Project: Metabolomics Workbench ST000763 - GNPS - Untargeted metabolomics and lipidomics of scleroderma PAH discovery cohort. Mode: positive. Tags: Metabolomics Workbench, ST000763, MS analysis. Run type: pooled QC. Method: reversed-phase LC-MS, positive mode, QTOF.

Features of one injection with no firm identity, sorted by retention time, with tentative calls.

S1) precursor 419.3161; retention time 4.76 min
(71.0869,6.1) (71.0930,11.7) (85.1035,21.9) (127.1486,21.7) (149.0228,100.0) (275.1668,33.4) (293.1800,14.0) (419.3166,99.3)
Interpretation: Ion C26H43O4+, likely [M+H]+ of C26H42O4; structure open. Likely class: Benzene and substituted derivatives. This scan alone may not settle the call.
Peak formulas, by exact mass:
- 127.1486 = C9H19+
- 149.0228 = C8H5O3+
- 419.3166 = precursor
Candidates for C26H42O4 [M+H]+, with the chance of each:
- 24% Diisononyl phthalate, CC(C)CCCCCCOC(=O)c1ccccc1C(=O)OCCCCCCC(C)C
- 3% bis(4,5-dimethylheptyl) benzene-1,2-dicarboxylate, CCC(C)C(C)CCCOC(=O)c1ccccc1C(=O)OCCCC(C)C(C)CC
- 3% bis(4,5,5-trimethylhexyl) benzene-1,2-dicarboxylate, CC(CCCOC(=O)c1ccccc1C(=O)OCCCC(C)C(C)(C)C)C(C)(C)C
- 3% Bis(3,5,5-trimethylhexyl) phthalate, CC(CCOC(=O)c1ccccc1C(=O)OCCC(C)CC(C)(C)C)CC(C)(C)C
- 67% not listed

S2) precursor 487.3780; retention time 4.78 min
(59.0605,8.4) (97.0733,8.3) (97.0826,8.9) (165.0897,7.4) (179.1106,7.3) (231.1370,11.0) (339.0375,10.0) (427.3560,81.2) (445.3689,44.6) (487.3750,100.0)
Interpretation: Tentative composition C31H51O4+. This scan alone may not settle the call.
Peak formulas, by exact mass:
- 231.1370 = C15H19O2+
- 427.3560 = C29H47O2+ (loss of C2H4O2)
- 445.3689 = C29H49O3+ (loss of C2H2O)
- 487.3750 = precursor

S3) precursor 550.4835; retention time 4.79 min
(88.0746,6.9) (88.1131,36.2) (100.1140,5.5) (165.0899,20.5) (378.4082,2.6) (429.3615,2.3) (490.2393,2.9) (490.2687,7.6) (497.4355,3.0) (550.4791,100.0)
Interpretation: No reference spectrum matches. Formula candidates: C34H64NO4+ (62% of fragment height). If C34H64NO4+: main product ions: 497.4355 C34H57O2+, 378.4082 C26H52N+, 165.0899 C10H13O2+.

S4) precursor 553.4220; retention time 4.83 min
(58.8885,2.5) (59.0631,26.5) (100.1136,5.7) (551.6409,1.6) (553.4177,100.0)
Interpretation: Tentative composition C31H57N2O6+. Another ion of the same compound would help confirm this.

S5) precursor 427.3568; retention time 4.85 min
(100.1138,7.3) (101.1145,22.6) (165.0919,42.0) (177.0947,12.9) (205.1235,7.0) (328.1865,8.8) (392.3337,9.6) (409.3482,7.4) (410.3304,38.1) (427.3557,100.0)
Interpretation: Tentative composition C29H47O2+.

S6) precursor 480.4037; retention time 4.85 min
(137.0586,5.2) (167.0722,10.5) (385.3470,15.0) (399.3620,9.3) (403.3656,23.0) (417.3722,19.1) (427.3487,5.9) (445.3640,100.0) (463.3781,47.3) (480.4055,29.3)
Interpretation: Ion formula C29H54NO4+; adduct and structure open.

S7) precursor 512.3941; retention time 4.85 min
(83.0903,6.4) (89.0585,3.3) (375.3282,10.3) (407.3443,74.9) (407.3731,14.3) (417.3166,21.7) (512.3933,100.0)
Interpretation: Ion formula C29H54NO6+; adduct and structure open. This scan alone may not settle the call.

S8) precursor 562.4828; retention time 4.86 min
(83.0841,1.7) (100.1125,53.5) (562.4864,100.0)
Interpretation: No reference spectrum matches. Formula candidates: C35H64NO4+ (72% of fragment height); C32H68NO4S+ (89% of fragment height). Fragments with one fitting formula: 100.1125 C6H14N+.

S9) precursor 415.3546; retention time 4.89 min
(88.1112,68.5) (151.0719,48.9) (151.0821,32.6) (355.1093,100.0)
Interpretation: Tentative composition C28H47O2+. This scan alone may not settle the call.

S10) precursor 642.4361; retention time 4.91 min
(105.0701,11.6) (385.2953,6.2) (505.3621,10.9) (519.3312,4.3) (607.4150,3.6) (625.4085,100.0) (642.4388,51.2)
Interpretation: Tentative composition C38H60NO7+.
Peak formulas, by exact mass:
- 105.0701 = C8H9+
- 385.2953 = C22H41O5+
- 519.3312 = C30H47O7+
- 625.4085 = C38H57O7+ (loss of NH3)
- 642.4388 = precursor
Candidates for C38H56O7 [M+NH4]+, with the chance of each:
- 10% CCCCCCCCCCCCCCCC(=O)OCC(O)C1OC(c2ccc(C)cc2)OC2COC(c3ccc(C)cc3)OC21 (in silico)
- 90% not listed

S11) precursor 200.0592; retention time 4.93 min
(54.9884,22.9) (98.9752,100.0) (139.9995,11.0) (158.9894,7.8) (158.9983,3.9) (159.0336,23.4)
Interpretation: Probably not a sample metabolite as such: calcium adduct ion, CaC7H14NO3+.

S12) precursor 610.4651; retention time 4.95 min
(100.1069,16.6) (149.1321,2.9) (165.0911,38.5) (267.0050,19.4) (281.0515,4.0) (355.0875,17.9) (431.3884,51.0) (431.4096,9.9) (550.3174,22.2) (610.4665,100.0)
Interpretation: Ion C35H64NO7+, likely [M+NH4]+ of C35H60O7; structure open.
Peak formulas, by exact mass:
- 149.1321 = C11H17+
- 165.0911 = C10H13O2+
- 431.3884 = C29H51O2+
- 431.4096 = C26H55O4+
- 610.4665 = precursor
Candidates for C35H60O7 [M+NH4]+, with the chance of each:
- 46% Cc1c(C)c2c(c(C)c1OC1OC(CO)C(O)C(O)C1O)CCC(C)(CCCC(C)CCCC(C)CCCC(C)C)O2
- 4% Cc1c(C)c2c(c(C)c1OC1OC(C(O)CO)C(O)C1O)CCC(C)(CCCC(C)CCCC(C)CCCC(C)C)O2
- 3% CCCCCCCCCCCCCCCCC1(C)CCc2c(C)c(OC3OC(CO)C(O)C(O)C3O)c(C)c(C)c2O1
- 47% not listed

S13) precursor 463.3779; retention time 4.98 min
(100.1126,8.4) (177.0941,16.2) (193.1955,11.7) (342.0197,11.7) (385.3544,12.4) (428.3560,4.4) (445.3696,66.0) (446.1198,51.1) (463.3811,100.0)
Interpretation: Tentative composition C29H51O4+.

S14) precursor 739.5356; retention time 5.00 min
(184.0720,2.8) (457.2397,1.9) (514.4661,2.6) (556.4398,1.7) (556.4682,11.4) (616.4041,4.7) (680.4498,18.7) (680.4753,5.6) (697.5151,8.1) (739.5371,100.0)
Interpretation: Tentative composition C39H77N2NaO7P+. Likely class: Sphingolipids.
Peak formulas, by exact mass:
- 184.0720 = C9H12O4+•
- 556.4682 = C34H63NNaO3+
- 697.5151 = C38H75NaO7P+ (loss of CH2N2)
- 739.5371 = precursor

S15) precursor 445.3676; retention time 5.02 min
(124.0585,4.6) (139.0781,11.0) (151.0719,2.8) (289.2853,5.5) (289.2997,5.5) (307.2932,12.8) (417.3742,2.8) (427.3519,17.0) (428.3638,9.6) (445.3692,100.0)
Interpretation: Tentative composition C29H49O3+. This scan alone may not settle the call.

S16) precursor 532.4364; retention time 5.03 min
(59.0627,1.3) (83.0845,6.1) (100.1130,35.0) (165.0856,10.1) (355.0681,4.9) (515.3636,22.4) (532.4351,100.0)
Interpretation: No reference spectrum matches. No formula scored well. Fragments with one fitting formula: 100.1130 C6H14N+, 83.0845 C6H11+.

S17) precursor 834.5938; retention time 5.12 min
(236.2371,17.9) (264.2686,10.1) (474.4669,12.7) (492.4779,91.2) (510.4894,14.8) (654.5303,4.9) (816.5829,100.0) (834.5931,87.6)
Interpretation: A weak lead: Hex2Cer 32:1;O2, C44H83NO13, [M+H]+.
Peak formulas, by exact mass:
- 236.2371 = C16H30N+
- 264.2686 = C18H34N+
- 474.4669 = C32H60NO+
- 492.4779 = C32H62NO2+
- 510.4894 = C32H64NO3+
- 654.5303 = C38H72NO7+
- 816.5829 = C44H82NO12+ (loss of H2O)
- 834.5931 = precursor

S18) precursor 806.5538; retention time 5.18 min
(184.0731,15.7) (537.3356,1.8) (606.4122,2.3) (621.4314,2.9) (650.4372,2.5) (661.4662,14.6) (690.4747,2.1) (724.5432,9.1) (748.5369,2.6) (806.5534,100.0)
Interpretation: Tentative composition C42H81NO11P+.
Peak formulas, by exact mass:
- 184.0731 = C5H15NO4P+
- 606.4122 = C31H61NO8P+
- 650.4372 = C33H65NO9P+
- 806.5534 = precursor

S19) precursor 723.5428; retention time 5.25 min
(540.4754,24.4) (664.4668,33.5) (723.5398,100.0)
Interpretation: A weak lead: SM 34:2;O2, C39H77N2O6P, [M+Na]+.
Peak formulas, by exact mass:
- 664.4668 = C36H68NNaO6P+ (loss of C3H9N)
- 723.5398 = precursor

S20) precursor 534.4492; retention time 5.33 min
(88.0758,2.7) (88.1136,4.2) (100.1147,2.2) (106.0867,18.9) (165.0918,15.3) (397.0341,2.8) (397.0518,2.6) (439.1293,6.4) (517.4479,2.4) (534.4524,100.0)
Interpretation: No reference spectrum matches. No formula scored well. Fragments with one fitting formula: 106.0867 C4H12NO2+, 88.0758 C4H10NO+.

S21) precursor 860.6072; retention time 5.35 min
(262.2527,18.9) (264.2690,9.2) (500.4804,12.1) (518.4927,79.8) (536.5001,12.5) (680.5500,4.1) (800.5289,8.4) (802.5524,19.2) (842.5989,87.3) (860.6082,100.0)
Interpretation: A weak lead: Hex2Cer 34:2;O2, C46H85NO13, [M+H]+.
Peak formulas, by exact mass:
- 262.2527 = C18H32N+
- 264.2690 = C18H34N+
- 518.4927 = C34H64NO2+
- 536.5001 = C34H66NO3+
- 680.5500 = C40H74NO7+
- 842.5989 = C46H84NO12+ (loss of H2O)
- 860.6082 = precursor

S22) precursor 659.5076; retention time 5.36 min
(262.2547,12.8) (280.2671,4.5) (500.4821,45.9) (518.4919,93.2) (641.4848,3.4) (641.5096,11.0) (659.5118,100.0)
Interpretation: Ion C36H72N2O6P+, likely [M+H]+ of C36H71N2O6P; structure open. This scan alone may not settle the call.
Peak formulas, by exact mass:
- 262.2547 = C18H32N+
- 500.4821 = C34H62NO+
- 518.4919 = C34H64NO2+
- 659.5118 = precursor

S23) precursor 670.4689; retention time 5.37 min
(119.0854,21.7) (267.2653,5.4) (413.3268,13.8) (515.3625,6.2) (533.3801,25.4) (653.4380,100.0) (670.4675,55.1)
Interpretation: Ion C40H64NO7+, likely [M+NH4]+ of C40H60O7; structure open.
Peak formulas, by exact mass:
- 119.0854 = C9H11+
- 413.3268 = C24H45O5+
- 533.3801 = C32H53O6+
- 653.4380 = C40H61O7+ (loss of NH3)
- 670.4675 = precursor
Candidates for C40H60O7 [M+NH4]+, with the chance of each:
- 30% CCCCCCCCCCCCCCCCCC(=O)OCC(O)C1OC(c2ccc(C)cc2)OC2COC(c3ccc(C)cc3)OC21
- 3% CCCCCCCCCCCCCCCCCC(=O)OCC(O)C1OC(c2ccc(C)c(C)c2)OC2COC(c3ccccc3)OC21 (in silico)
- 3% CCCCCCCCCCCCCCCC(=O)OCC(O)C1OC(c2ccc(CC)cc2)OC2COC(c3ccc(CC)cc3)OC21 (in silico)
- 64% not listed

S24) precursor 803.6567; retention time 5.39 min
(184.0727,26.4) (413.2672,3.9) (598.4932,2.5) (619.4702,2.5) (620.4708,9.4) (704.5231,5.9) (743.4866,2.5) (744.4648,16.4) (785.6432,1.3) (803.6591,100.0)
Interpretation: Tentative composition C45H92N2O7P+. This scan alone may not settle the call.

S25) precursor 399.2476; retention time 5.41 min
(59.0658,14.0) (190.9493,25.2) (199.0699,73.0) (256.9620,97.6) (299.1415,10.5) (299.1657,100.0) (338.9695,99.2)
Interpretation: Tentative composition C18H40O7P+.

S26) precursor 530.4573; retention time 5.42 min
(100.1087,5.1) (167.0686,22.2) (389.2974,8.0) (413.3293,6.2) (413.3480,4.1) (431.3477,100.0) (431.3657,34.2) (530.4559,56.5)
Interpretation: Ion formula C34H60NO3+; adduct and structure open. This scan alone may not settle the call. Much of the strong signal is not assigned to this ion.

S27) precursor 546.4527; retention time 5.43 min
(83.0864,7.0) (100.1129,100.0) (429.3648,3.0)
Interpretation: Tentative composition C34H60NO4+. This scan alone may not settle the call.
Peak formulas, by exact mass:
- 83.0864 = C6H11+
- 100.1129 = C6H14N+

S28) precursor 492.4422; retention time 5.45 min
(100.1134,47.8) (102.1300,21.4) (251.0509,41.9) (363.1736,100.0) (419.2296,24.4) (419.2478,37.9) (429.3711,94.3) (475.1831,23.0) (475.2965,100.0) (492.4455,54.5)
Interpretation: Tentative composition C31H58NO3+. This scan alone may not settle the call.

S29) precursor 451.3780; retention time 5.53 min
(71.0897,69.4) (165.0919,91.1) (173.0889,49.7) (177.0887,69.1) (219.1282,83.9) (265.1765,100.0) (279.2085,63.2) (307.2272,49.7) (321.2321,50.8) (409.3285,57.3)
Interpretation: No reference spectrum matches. No formula scored well. Fragments with one fitting formula: 165.0919 C10H13O2+.

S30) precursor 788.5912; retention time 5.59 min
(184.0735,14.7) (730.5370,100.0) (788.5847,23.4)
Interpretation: Tentative composition C42H83N3O8P+.
Peak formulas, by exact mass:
- 184.0735 = C5H15NO4P+
- 730.5370 = C40H77NO8P+ (loss of C2H6N2)
- 788.5847 = precursor
Candidates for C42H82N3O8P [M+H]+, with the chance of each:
- 14% CCCCCCCCCCCCCCCC(=O)OCC(COP(=O)([O-])OCC[N+](C)(C)C)OC(=O)CCCCCCCCCCCCC1(CCCC)N=N1
- 5% CCCCCCCCCCCCCCCCCC(=O)OCC(COP(=O)([O-])OCC[N+](C)(C)C)OC(=O)CCCCCCCCCCC1(CCCC)N=N1
- 3% CCCCCCCCCCCCCCCCCC(=O)OCC(COP(=O)([O-])OCC[N+](C)(C)C)OC(=O)CCCCC1(CCCCCCCCCC)N=N1
- 78% not listed

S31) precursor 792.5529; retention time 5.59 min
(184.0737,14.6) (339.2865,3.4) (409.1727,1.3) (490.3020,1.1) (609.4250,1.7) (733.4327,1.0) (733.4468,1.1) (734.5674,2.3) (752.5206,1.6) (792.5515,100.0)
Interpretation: Tentative composition C45H79NO8P+. Likely class: Glycerophospholipids.
Peak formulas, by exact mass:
- 184.0737 = C5H15NO4P+
- 609.4250 = C35H62O6P+
- 752.5206 = C42H75NO8P+ (loss of C3H4)
- 792.5515 = precursor

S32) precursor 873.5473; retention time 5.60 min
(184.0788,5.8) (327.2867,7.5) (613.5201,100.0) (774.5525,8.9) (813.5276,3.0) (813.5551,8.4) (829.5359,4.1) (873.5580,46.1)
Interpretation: Ion C46H82O13P+, likely [M+H]+ of C46H81O13P; structure open. Likely class: Glycerophospholipids.
Peak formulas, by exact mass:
- 613.5201 = C40H69O4+
- 873.5580 = precursor

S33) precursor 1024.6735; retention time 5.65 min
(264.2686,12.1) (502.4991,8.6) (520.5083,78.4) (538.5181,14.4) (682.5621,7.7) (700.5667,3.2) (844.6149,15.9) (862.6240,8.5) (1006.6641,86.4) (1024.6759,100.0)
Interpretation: Tentatively iGb3Cer d18:1/16:0, CCCCCCCCCCCCCC=CC(O)C(COC1OC(CO)C(OC2OC(CO)C(O)C(OC3OC(CO)C(O)C(O)C3O)C2O)C(O)C1O)NC(=O)CCCCCCCCCCCCCCC or a related isomer (C52H97NO18, [M+H]+). Likely class: Sphingolipids.
Peak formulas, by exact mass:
- 264.2686 = C18H34N+
- 502.4991 = C34H64NO+
- 682.5621 = C40H76NO7+
- 844.6149 = C46H86NO12+
- 862.6240 = C46H88NO13+
- 1006.6641 = C52H96NO17+ (loss of H2O)
- 1024.6759 = precursor
Candidates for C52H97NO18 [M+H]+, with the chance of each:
- 27% CCCCCCCCCCCCCC=CC(O)C(COC1OC(CO)C(OC2OC(CO)C(OC3OC(CO)C(O)C(O)C3O)C(O)C2O)C(O)C1O)NC(=O)CCCCCCCCCCCCCCC
- 7% iGb3Cer d18:1/16:0, CCCCCCCCCCCCCC=CC(O)C(COC1OC(CO)C(OC2OC(CO)C(O)C(OC3OC(CO)C(O)C(O)C3O)C2O)C(O)C1O)NC(=O)CCCCCCCCCCCCCCC
- 4% CCCCCCCCCCCCCC=CC(O)C(COC1OC(COC2OC(COC3OC(CO)C(O)C(O)C3O)C(O)C(O)C2O)C(O)C(O)C1O)NC(=O)CCCCCCCCCCCCCCC
- 62% not listed

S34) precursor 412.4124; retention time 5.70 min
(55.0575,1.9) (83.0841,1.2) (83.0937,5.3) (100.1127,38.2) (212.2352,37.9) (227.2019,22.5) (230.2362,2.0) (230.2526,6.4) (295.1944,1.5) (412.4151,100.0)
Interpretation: Tentative composition C26H54NO2+. This scan alone may not settle the call.
Peak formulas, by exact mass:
- 100.1127 = C6H14N+
- 227.2019 = C14H27O2+
- 412.4151 = precursor
